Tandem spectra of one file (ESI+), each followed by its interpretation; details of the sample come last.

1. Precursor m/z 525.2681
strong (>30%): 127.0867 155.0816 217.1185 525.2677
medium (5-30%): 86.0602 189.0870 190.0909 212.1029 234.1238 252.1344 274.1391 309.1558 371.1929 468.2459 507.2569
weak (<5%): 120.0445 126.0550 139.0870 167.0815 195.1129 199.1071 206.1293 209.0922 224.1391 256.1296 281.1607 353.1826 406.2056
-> Small ions: 155.0816 C7H11N2O2+, 127.0867 C6H11N2O+, 86.0602 C4H8NO+. Ranked ion formulas (unconfirmed): C23H37N6O8+ (score 0.10, explains 97%). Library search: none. Eluted at 0.6 min.

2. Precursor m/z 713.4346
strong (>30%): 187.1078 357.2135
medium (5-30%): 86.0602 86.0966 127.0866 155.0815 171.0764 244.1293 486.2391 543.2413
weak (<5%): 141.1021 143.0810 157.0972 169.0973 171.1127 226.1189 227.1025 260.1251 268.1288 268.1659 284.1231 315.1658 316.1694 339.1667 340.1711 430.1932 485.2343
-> Small ions: 171.0764 C7H11N2O3+, 155.0815 C7H11N2O2+, 127.0866 C6H11N2O+, 86.0966 C5H12N+, 86.0602 C4H8NO+. Ranked ion formulas (unconfirmed): C35H61N4O11+ (score 0.08, explains 93%). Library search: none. Eluted at 1.2 min.

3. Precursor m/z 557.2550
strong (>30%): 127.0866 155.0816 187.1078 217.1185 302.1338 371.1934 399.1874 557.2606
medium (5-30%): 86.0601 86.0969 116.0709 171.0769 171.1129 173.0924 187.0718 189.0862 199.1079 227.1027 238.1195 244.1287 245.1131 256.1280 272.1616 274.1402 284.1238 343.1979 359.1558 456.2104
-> Small ions: 173.0924 C7H13N2O3+, 171.1129 C8H15N2O2+, 171.0769 C7H11N2O3+, 155.0816 C7H11N2O2+, 127.0866 C6H11N2O+, 116.0709 C5H10NO2+, 86.0969 C5H12N+, 86.0601 C4H8NO+. Formula: undetermined. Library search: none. Eluted at 0.6 min.

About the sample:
Sample origin: Pseudomonas sp. 1606 and Bacillus
Mass spectrometer: Q Exactive
Preparation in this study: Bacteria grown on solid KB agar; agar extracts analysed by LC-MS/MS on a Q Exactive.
Study design: Interaction between Pseudomonas sp. 1606 and Bacillus velezensis FZB42 grown on solid KB medium. Monocultures, co-cultures with FZB42 and mutants, and interaction areas were sampled at 24 h and 48 h.
Time: 48 h
Project: Pseud Bac interaction
